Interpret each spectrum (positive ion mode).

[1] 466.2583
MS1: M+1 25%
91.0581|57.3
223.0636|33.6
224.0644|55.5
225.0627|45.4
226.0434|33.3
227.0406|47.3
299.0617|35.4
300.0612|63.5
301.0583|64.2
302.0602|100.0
Best ion formula, uncertain: C28H36NO5+. The call may need more than this one scan. Much of the strong signal is not assigned to this ion. Elutes at 92 s.

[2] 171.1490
72.0452|30.9 [C3H6NO+ (C6H13N lost)]
89.0716|64.3 [C3H9N2O+ (C6H10 lost)]
100.8923|7.7
118.1606|9.4
120.1168|9.5
128.1078|11.9 [C7H14NO+ (C2H5N lost)]
171.1495|100.0 [C9H19N2O+ precursor]
Likely formula C9H18N2O ([M+H]+, ion C9H19N2O+). The spectrum may be mixed. Elutes at 125 s.

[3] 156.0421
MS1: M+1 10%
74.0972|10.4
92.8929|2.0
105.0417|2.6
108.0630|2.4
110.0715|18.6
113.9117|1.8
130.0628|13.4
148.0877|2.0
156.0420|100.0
No confident formula. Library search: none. Elutes at 19 s.

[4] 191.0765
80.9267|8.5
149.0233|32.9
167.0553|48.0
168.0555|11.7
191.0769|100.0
Likely siloxane background ion. The spectrum may be mixed. Elutes at 31 s.

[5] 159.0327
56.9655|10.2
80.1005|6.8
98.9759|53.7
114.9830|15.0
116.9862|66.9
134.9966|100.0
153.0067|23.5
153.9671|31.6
Likely inorganic or metal-containing ion. Elutes at 116 s.

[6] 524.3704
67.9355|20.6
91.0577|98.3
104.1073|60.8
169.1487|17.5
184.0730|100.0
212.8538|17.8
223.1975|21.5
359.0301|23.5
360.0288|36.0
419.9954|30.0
Ion formula C26H55NO7P+; adduct and structure open. Much of the strong signal is not assigned to this ion. The spectrum may be mixed. Elutes at 125 s.

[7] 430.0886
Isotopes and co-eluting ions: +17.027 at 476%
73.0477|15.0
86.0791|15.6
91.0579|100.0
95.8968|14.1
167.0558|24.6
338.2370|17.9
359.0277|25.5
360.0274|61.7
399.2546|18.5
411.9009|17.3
Candidate ion formulas, none certain: C20H20N3O4S2+ 0.17. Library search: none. Elutes at 99 s.

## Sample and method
Organism or sample type: Homo sapiens
Instrument: Thermo Scientific Q Exactive Orbitrap
Sample metadata: clinical group: secondary progressive multiple sclerosis; time: run-in end (before transplantation); material: cerebrospinal fluid; treatment: intracerebroventricular transplantation of allogeneic neural stem cells; method: lipidomics positive mode; time group: REND
Project: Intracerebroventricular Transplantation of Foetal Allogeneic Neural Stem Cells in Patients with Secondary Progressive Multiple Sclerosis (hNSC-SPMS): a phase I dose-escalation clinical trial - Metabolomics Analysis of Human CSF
